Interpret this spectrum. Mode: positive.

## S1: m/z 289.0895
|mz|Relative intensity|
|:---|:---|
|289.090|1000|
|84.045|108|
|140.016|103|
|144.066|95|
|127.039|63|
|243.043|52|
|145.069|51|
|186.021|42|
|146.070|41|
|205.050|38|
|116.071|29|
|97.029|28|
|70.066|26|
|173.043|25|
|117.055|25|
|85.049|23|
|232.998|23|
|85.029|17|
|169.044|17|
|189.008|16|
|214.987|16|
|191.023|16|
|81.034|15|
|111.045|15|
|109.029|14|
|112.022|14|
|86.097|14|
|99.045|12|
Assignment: Small ions: 144.066 C6H10NO3+, 117.055 C5H9O3+, 116.071 C5H10NO2+, 111.045 C6H7O2+, 109.029 C6H5O2+, 99.045 C5H7O2+, 97.029 C5H5O2+, 86.097 C5H12N+, 85.029 C4H5O2+, 84.045 C4H6NO+. Commonly read as 84.045 (glutamate or glutamine fragment), though other structures fit. Elutes at 244 s.

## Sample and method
Organism listed for the study: Streptomyces
Mass spectrometer: Q Exactive
Genotype: wild type
Extract: methanol
Study: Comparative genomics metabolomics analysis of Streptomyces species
